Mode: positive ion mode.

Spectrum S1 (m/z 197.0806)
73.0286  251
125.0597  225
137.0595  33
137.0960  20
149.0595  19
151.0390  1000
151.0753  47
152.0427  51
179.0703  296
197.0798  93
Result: Tentatively beta-Hydroxypropiovanillone, COc1cc(C(=O)CCO)ccc1O (C10H12O4, [M+H]+). Likely class: Organooxygen compounds. Retention time: 124 s.
Peaks: m/z 73.0286 C3H5O2+ | m/z 125.0597 C7H9O2+ | m/z 151.0390 C8H7O3+ | m/z 151.0753 C9H11O2+ | m/z 179.0703 C10H11O3+ | m/z 197.0798 C10H13O4+ precursor
Structure candidates for C10H12O4 [M+H]+, most likely first: beta-Hydroxypropiovanillone, COc1cc(C(=O)CCO)ccc1O: 0.58 | 3-hydroxy-1-(3-hydroxy-4-methoxyphenyl)propan-1-one, COc1ccc(C(=O)CCO)cc1O: 0.03 | something else: 0.39

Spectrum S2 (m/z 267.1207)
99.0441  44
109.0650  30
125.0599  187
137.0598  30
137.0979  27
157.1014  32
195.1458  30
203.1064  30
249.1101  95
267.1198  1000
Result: Neutral losses: H2O to 249.1101. Fragments with one fitting formula: 157.1014 C12H13+, 125.0599 C7H9O2+, 109.0650 C7H9O+, 99.0441 C5H7O2+. Formula: undetermined. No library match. Retention time: 124 s.

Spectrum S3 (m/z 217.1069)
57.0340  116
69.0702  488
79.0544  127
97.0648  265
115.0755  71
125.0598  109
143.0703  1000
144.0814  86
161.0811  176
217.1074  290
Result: Ion formula probably C10H17O5+. Retention time: 124 s.
Peaks: m/z 57.0340 C3H5O+ | m/z 69.0702 C5H9+ | m/z 79.0544 C6H7+ | m/z 97.0648 C6H9O+ | m/z 115.0755 C6H11O2+ | m/z 125.0598 C7H9O2+ | m/z 143.0703 C7H11O3+ | m/z 161.0811 C7H13O4+ | m/z 217.1074 C10H17O5+ precursor

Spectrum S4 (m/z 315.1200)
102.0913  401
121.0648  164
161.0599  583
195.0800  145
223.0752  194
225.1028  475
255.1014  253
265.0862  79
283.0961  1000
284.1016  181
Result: Fragments with one fitting formula: 121.0648 C8H9O+, 102.0913 C5H12NO+. Formula: undetermined. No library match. Retention time: 127 s.

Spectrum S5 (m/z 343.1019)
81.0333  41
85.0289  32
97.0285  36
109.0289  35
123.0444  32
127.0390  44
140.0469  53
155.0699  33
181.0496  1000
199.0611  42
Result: Tentatively COc1cc(C(=O)OCC2OC(O)C(O)C(O)C2O)cc(OC)c1O or a related isomer (C15H20O10, [M+H-H2O]+). Likely class: Tannins. Retention time: 127 s.
Peaks: m/z 81.0333 C5H5O+ | m/z 127.0390 C6H7O3+ | m/z 181.0496 C9H9O4+
Structure candidates for C15H20O10 [M+H-H2O]+, most likely first: COc1cc(C(=O)OCC2OC(O)C(O)C(O)C2O)cc(OC)c1O: 0.58 | Benzoic acid + 1O, 2MeO, O-Hex, COc1cc(C(=O)OC2OC(CO)C(O)C(O)C2O)cc(OC)c1O: 0.05 | something else: 0.37

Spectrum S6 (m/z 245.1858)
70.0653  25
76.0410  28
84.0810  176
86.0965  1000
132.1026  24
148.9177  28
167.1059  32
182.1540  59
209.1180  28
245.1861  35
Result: Tentatively H-Leu-Ile-OH, CCC(C)C(NC(=O)C(N)CC(C)C)C(=O)O or a related isomer (C12H24N2O3, [M+H]+). Likely class: Carboxylic acids and derivatives. Retention time: 128 s.
Peaks: m/z 84.0810 C5H10N+ | m/z 86.0965 C5H12N+ | m/z 182.1540 C11H20NO+ | m/z 245.1861 C12H25N2O3+ precursor

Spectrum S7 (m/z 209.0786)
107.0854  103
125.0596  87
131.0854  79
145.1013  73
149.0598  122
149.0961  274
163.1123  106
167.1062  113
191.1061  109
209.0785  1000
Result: Ion formula probably C9H14NaO4+. Retention time: 128 s.

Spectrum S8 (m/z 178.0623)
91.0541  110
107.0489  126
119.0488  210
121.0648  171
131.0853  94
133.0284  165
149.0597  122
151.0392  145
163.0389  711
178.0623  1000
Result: Fragments with one fitting formula: 121.0648 C8H9O+, 107.0489 C7H7O+. Formula: undetermined. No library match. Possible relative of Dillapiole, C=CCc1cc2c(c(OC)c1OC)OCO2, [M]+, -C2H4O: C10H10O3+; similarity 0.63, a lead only. Retention time: 132 s.

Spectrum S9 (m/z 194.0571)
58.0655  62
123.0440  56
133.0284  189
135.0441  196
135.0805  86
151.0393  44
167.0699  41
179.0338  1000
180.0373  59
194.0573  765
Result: Likely calcium adduct ion: CaC4H14N2O4+. Retention time: 133 s.

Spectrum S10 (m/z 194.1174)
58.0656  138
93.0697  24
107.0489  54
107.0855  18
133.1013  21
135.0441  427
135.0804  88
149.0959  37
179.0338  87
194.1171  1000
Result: Likely formula C11H16NO2 ([M]+, ion C11H16NO2+). Retention time: 136 s.
Peaks: m/z 58.0656 C3H8N+ | m/z 93.0697 C7H9+ | m/z 107.0489 C7H7O+ | m/z 107.0855 C8H11+ | m/z 133.1013 C10H13+ | m/z 135.0441 C8H7O2+ | m/z 135.0804 C9H11O+ | m/z 149.0959 C10H13O+ | m/z 194.1171 C11H16NO2+ precursor
Structure candidates for C11H16NO2 [M]+, most likely first: (4-carboxyphenyl)methyl-trimethylazanium, C[N+](C)(C)Cc1ccc(C(=O)O)cc1: 0.50 | (3-carboxyphenyl)methyl-trimethylazanium, C[N+](C)(C)Cc1cccc(C(=O)O)c1: 0.06 | something else: 0.44

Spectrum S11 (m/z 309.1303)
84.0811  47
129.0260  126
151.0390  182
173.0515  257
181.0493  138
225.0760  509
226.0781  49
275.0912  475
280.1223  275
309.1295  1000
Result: Ion formula probably C14H22NaO6+. This ion alone may not settle the call. Retention time: 137 s.

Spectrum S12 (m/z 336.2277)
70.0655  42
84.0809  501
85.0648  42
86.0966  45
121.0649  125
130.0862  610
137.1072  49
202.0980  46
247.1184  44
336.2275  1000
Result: Ion formula probably C18H30N3O3+. This scan alone may not settle the call. Retention time: 137 s.
Peaks: m/z 70.0655 C4H8N+ | m/z 84.0809 C5H10N+ | m/z 85.0648 C5H9O+ | m/z 86.0966 C5H12N+ | m/z 121.0649 C8H9O+ | m/z 130.0862 C6H12NO2+ | m/z 137.1072 C8H13N2+ | m/z 336.2275 C18H30N3O3+ precursor

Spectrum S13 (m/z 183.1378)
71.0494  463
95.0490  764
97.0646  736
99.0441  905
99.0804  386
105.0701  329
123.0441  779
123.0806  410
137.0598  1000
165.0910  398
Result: The ion is C11H19O2+. Retention time: 137 s.
Peaks: m/z 71.0494 C4H7O+ | m/z 95.0490 C6H7O+ | m/z 97.0646 C6H9O+ | m/z 99.0441 C5H7O2+ | m/z 99.0804 C6H11O+ | m/z 105.0701 C8H9+ | m/z 123.0806 C8H11O+

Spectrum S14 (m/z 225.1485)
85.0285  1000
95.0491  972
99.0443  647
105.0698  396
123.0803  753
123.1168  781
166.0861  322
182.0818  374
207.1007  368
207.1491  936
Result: Fragments with one fitting formula: 123.1168 C9H15+, 123.0803 C8H11O+, 105.0698 C8H9+, 99.0443 C5H7O2+, 95.0491 C6H7O+, 85.0285 C4H5O2+. Formula: undetermined. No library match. Retention time: 138 s.

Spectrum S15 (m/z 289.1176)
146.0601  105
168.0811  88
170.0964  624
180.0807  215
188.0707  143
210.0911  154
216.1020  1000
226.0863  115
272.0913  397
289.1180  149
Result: Tentatively O=C(O)CCC1NC(C(=O)O)Cc2c1[nH]c1ccccc21 (C15H16N2O4, [M+H]+). Retention time: 138 s.
Peaks: m/z 146.0601 C9H8NO+ | m/z 168.0811 C12H10N+ | m/z 170.0964 C12H12N+ | m/z 180.0807 C13H10N+ | m/z 188.0707 C11H10NO2+ | m/z 210.0911 C14H12NO+ | m/z 216.1020 C13H14NO2+ | m/z 226.0863 C14H12NO2+ | m/z 272.0913 C15H14NO4+ | m/z 289.1180 C15H17N2O4+ precursor
Structure candidates for C15H16N2O4 [M+H]+, most likely first: O=C(O)CCC1NC(C(=O)O)Cc2c1[nH]c1ccccc21: 0.59 | O=C(O)CCC1(C(=O)O)NCCc2c1[nH]c1ccccc21: 0.04 | something else: 0.37

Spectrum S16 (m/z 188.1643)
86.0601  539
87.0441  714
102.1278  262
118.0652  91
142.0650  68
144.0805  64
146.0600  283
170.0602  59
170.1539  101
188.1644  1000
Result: Tentatively 4-(hexylamino)butanoic acid, CCCCCCNCCCC(=O)O (C10H21NO2, [M+H]+). Likely class: Carboxylic acids and derivatives. Retention time: 139 s.
Peaks: m/z 86.0601 C4H8NO+ | m/z 87.0441 C4H7O2+ | m/z 102.1278 C6H16N+ | m/z 170.1539 C10H20NO+ | m/z 188.1644 C10H22NO2+ precursor
Structure candidates for C10H21NO2 [M+H]+, most likely first: 4-(hexylamino)butanoic acid, CCCCCCNCCCC(=O)O: 0.56 | something else: 0.44

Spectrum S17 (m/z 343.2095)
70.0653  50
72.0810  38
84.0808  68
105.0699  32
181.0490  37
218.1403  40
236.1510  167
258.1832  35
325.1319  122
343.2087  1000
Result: Fragments with one fitting formula: 105.0699 C8H9+, 84.0808 C5H10N+, 72.0810 C4H10N+, 70.0653 C4H8N+. Often a marker: 84.0808 (lysine or pipecolate immonium), 70.0653 (proline immonium); isomers are possible. Formula: undetermined. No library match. Retention time: 140 s.

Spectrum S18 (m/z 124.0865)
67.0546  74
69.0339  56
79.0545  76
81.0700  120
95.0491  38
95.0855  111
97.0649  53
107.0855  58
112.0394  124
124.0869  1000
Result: Likely formula C6H9N3 ([M+H]+, ion C6H10N3+). Retention time: 141 s.

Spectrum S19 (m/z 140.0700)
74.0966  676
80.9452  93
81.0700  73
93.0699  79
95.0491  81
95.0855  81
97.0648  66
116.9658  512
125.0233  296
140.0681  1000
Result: Neutral losses: CH3NO to 95.0491. Fragments with one fitting formula: 97.0648 C6H9O+, 95.0491 C6H7O+, 93.0699 C7H9+, 81.0700 C6H9+, 74.0966 C4H12N+. Formula: undetermined. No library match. Retention time: 141 s.

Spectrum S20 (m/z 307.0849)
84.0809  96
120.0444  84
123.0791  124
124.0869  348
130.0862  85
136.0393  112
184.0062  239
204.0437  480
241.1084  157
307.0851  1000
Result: [M+H]+ of C13H14N4O3S, probably Cc1cc(C)nc(NS(=O)(=O)c2ccc(NC=O)cc2)n1. Likely class: Benzene and substituted derivatives. Retention time: 141 s.
Peaks: m/z 84.0809 C5H10N+ | m/z 120.0444 C7H6NO+ | m/z 123.0791 C6H9N3+• | m/z 124.0869 C6H10N3+ | m/z 136.0393 C7H6NO2+ | m/z 184.0062 C7H6NO3S+ | m/z 204.0437 C6H10N3O3S+ | m/z 241.1084 C13H13N4O+ | m/z 307.0851 C13H15N4O3S+ precursor
Structure candidates for C13H14N4O3S [M+H]+, most likely first: Cc1cc(C)nc(NS(=O)(=O)c2ccc(NC=O)cc2)n1: 0.72 | something else: 0.28

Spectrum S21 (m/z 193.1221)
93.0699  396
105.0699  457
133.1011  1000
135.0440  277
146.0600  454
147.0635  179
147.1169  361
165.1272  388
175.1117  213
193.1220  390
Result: [M+H-H2O]+ of C12H18O3; probably Jasmonic acid, CCC=CCC1C(=O)CCC1CC(=O)O or a near isomer. Retention time: 142 s.
Peaks: m/z 93.0699 C7H9+ | m/z 105.0699 C8H9+ | m/z 133.1011 C10H13+ | m/z 135.0440 C8H7O2+ | m/z 147.1169 C11H15+ | m/z 165.1272 C11H17O+ | m/z 175.1117 C12H15O+ | m/z 193.1220 C12H17O2+ precursor
Structure candidates for C12H18O3 [M+H-H2O]+, most likely first: Jasmonic acid, CCC=CCC1C(=O)CCC1CC(=O)O: 0.36 | something else: 0.64

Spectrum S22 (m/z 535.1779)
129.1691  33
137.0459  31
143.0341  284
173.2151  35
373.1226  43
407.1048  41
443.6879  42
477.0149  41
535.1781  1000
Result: Ion formula probably C24H32NaO12+. This scan alone may not settle the call. Retention time: 142 s.
Peaks: m/z 143.0341 C6H7O4+ | m/z 535.1781 C24H32NaO12+ precursor

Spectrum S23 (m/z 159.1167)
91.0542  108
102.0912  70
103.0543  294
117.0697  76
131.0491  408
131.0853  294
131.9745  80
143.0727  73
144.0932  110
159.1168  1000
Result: Ion formula probably C12H15+. Retention time: 142 s.
Peaks: m/z 91.0542 C7H7+ | m/z 103.0543 C8H7+ | m/z 117.0697 C9H9+ | m/z 131.0853 C10H11+ | m/z 144.0932 C11H12+• | m/z 159.1168 C12H15+ precursor

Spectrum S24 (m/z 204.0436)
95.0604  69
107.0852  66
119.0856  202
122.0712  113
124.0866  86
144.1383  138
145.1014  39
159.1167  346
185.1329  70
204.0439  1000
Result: The ion is C6H10N3O3S+. This scan alone may not settle the call. Retention time: 143 s.

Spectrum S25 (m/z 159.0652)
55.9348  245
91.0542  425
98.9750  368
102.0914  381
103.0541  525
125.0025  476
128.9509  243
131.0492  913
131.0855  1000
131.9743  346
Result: Fragments with one fitting formula: 91.0542 C7H7+. Often a marker: 91.0542 (benzyl or tropylium); isomers are possible. Formula: undetermined. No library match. Retention time: 144 s.

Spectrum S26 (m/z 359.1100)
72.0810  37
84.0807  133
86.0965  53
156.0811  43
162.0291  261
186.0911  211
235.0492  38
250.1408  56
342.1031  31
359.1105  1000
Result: Fragments with one fitting formula: 156.0811 C11H10N+, 86.0965 C5H12N+, 84.0807 C5H10N+, 72.0810 C4H10N+. Often a marker: 86.0965 (leucine or isoleucine immonium), 84.0807 (lysine or pipecolate immonium); isomers are possible. Formula: undetermined. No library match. Retention time: 144 s.

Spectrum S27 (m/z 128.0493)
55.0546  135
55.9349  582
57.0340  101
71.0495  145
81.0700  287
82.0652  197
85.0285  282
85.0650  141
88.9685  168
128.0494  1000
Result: Formula: undetermined. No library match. Retention time: 144 s.

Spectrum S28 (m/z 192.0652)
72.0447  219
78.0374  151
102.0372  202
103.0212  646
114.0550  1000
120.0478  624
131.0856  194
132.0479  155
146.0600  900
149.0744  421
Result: The ion is C10H10NO3+. Some main peaks are unassigned, so the spectrum may be mixed. Retention time: 145 s.

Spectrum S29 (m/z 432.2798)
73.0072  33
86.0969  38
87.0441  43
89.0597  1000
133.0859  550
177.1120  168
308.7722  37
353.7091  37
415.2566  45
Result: [M+NH4]+ of C18H38O10, probably Nonaethylene glycol, OCCOCCOCCOCCOCCOCCOCCOCCOCCO. Likely class: Organooxygen compounds. Retention time: 147 s.
Peaks: m/z 87.0441 C4H7O2+ | m/z 89.0597 C4H9O2+ | m/z 133.0859 C6H13O3+ | m/z 177.1120 C8H17O4+
Structure candidates for C18H38O10 [M+NH4]+, most likely first: Nonaethylene glycol, OCCOCCOCCOCCOCCOCCOCCOCCOCCO: 0.87 | something else: 0.13

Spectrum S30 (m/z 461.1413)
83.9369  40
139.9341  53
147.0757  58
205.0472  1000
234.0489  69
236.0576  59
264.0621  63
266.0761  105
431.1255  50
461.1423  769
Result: Likely formula C21H26O10 ([M+Na]+, ion C21H26NaO10+). Retention time: 148 s.
Peaks: m/z 205.0472 C9H10NaO4+ | m/z 266.0761 C11H15NaO6+• | m/z 461.1423 C21H26NaO10+ precursor
Structure candidates for C21H26O10 [M+Na]+, most likely first: COc1cc(C(=O)C(CO)Oc2c(OC)cc(C(O)C(O)CO)cc2OC)ccc1O (in silico): 0.23 | something else: 0.77

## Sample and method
Organism or sample type: Homo sapiens
Acquired on: Q Exactive
Extract: ethanol-water (9:1)
Material: stool
Method: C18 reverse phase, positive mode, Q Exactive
Treatment: sleep restriction/sleep loss
Time: visit 1
Study: ONR Primary - Stool
Keywords: metabolomics, GNPS, Humans, Sleep
Accession: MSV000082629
